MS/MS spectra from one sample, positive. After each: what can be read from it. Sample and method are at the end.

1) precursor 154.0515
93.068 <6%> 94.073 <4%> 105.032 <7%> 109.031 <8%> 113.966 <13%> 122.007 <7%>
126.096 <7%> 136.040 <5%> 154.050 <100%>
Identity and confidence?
Best ion formula, uncertain: C7H8NO3+. This scan alone may not settle the call. Retention 36 s.

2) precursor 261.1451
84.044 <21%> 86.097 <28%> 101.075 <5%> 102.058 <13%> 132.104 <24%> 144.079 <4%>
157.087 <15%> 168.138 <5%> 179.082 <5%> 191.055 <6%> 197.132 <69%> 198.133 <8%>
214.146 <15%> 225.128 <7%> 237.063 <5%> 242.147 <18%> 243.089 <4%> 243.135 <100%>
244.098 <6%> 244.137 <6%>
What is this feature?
Neutral losses: H2O to 243.135. Low-mass fragments fit 157.087 C8H13O3+, 86.097 C5H12N+. Often a marker: 86.097 (leucine or isoleucine immonium); isomers are possible. Retention 38 s.

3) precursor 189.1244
75.055 <12%>[C2H7N2O+ loss of C6H10O2] 76.051 <4%> 86.098 <49%>[C5H12N+ loss of C3H5NO3] 97.052 <6%> 112.027 <5%> 120.081 <6%>
126.091 <9%>[C7H12NO+ loss of CH5NO2] 131.972 <6%> 132.103 <81%>[C6H14NO2+ loss of C2H3NO] 136.054 <7%> 143.119 <100%>[C7H15N2O+ loss of CH2O2] 150.015 <7%>
166.063 <4%> 170.111 <4%> 171.095 <6%> 171.116 <7%> 179.071 <7%> 189.123 <57%>[C8H17N2O3+ (precursor)]
Which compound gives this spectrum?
Likely Gly-Leu, CC(C)CC(NC(=O)CN)C(=O)O or a close isomer (C8H16N2O3, [M+H]+). Class: Carboxylic acids and derivatives. Retention 37 s.
Candidates for C8H16N2O3 [M+H]+, with the chance of each: Gly-Leu, CC(C)CC(NC(=O)CN)C(=O)O, p=0.78 | Gly-Ile, CCC(C)C(NC(=O)CN)C(=O)O, p=0.04 | other, p=0.18

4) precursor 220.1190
85.065 <3%>[C5H9O+ loss of C4H9NO4] 87.082 <3%>[C5H11O+ loss of C4H7NO4] 90.056 <29%>[C3H8NO2+ loss of C6H10O3] 98.025 <4%>[C4H4NO2+ loss of C5H14O3] 103.076 <6%>[C5H11O2+ loss of C4H7NO3] 106.036 <2%>
113.061 <2%>[C6H9O2+ loss of C3H9NO3] 115.006 <1%> 116.035 <2%>[C4H6NO3+ loss of C5H12O2] 124.079 <3%> 131.067 <1%> 132.104 <2%>
133.015 <3%>[C4H5O5+ loss of C5H13N] 142.089 <4%> 151.028 <1%> 152.117 <1%> 154.080 <2%> 160.099 <2%>
163.022 <2%> 169.047 <1%> 174.115 <2%> 184.097 <15%>[C9H14NO3+ loss of 2 H2O] 191.055 <2%> 202.106 <19%>
203.110 <3%> 207.045 <2%> 209.070 <4%> 220.119 <100%>[C9H18NO5+ (precursor)]
What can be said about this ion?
Tentatively pantothenic acid, CC(C)(CO)C(O)C(=O)NCCC(=O)O (C9H17NO5, [M+H]+). This scan alone may not settle the call. Retention 39 s.
Candidates for C9H17NO5 [M+H]+, with the chance of each: pantothenic acid, CC(C)(CO)C(O)C(=O)NCCC(=O)O, p=0.54 | other, p=0.46

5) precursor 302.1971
100.078 <4%> 114.065 <3%> 127.040 <2%>[C6H7O3+ loss of C9H21NO2] 129.056 <2%>[C6H9O3+ loss of C9H19NO2] 132.098 <2%> 141.092 <2%>[C8H13O2+ loss of C7H15NO3]
143.123 <2%> 145.053 <7%>[C9H7NO+•] 146.055 <2%> 157.134 <2%> 162.076 <12%>[C6H12NO4+ loss of C9H16O] 166.083 <4%>
173.094 <2%> 184.171 <2%>[C11H22NO+ loss of C4H6O4] 187.072 <2%> 187.151 <2%> 196.095 <3%> 196.153 <2%>
197.085 <3%> 200.866 <2%> 201.147 <2%> 202.109 <38%>[C9H16NO4+ loss of C6H12O] 203.111 <3%> 203.141 <5%>
221.048 <2%> 231.097 <2%> 245.021 <2%> 246.138 <2%> 259.141 <2%> 266.104 <2%>
273.709 <2%> 283.132 <2%> 285.121 <2%> 300.107 <2%> 300.183 <3%> 302.197 <100%>[C15H28NO5+ (precursor)]
What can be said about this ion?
Best ion formula, uncertain: C15H28NO5+. This scan alone may not settle the call. Retention 35 s.

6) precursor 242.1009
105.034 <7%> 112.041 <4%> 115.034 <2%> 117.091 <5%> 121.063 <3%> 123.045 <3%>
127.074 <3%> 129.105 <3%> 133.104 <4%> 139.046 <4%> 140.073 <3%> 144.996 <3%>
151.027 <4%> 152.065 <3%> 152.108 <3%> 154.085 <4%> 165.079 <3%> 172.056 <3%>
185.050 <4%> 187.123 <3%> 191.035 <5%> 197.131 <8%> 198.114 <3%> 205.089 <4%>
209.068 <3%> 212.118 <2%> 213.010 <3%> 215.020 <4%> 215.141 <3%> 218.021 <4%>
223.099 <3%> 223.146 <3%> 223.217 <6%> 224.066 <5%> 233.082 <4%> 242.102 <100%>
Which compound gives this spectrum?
Best ion formula, uncertain: C9H17NNaO5+. Another ion of the same compound would help confirm this. Retention 38 s.

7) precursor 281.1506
91.056 <8%> 94.034 <4%> 101.058 <7%> 115.088 <4%>[C5H11N2O+ loss of C9H10O3] 119.052 <12%> 120.086 <9%>
123.077 <6%>[C3H11N2O3+ loss of C11H10O] 132.063 <5%> 134.072 <5%> 136.076 <100%>[C8H10NO+ loss of C6H11NO3] 137.078 <11%> 140.061 <6%>
147.044 <6%>[C9H7O2+ loss of C5H14N2O2] 155.039 <4%> 160.991 <4%> 165.058 <4%> 187.015 <5%> 193.143 <4%>
195.113 <14%>[C10H15N2O2+ loss of C4H6O2] 205.046 <6%> 221.105 <7%> 224.843 <5%> 230.071 <6%> 233.140 <5%>
234.110 <4%> 235.142 <10%> 245.044 <5%> 246.065 <7%> 264.116 <5%> 264.173 <4%>
267.099 <4%>
What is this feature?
[M+H]+ of C14H20N2O4; a weak lead is Tyrosyl-Valine, CC(C)C(NC(=O)C(N)Cc1ccc(O)cc1)C(=O)O or something close to it. Class: Carboxylic acids and derivatives. Retention 40 s.
Candidates for C14H20N2O4 [M+H]+, with the chance of each: Tyrosyl-Valine, CC(C)C(NC(=O)C(N)Cc1ccc(O)cc1)C(=O)O, p=0.19 | CCCC(N)C(=O)NC(Cc1ccc(O)cc1)C(=O)O, p=0.03 | CCCC(NC(=O)C(N)Cc1ccc(O)cc1)C(=O)O (in silico), p=0.03 | other, p=0.75

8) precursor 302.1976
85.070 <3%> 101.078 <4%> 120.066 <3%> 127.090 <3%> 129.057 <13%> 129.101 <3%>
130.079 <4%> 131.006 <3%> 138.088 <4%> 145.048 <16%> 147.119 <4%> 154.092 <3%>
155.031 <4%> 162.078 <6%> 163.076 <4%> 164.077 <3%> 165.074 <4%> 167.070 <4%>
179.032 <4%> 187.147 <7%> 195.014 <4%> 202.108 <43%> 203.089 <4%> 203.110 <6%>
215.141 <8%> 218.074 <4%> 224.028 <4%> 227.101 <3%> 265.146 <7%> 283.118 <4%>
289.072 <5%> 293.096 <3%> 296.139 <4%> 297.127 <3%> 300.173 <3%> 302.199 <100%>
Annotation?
Best ion formula, uncertain: C15H28NO5+. This scan alone may not settle the call. Retention 36 s.

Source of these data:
Mass spectrometer: maXis
Run type: blank
Dataset: Danone fermentation study
Accession: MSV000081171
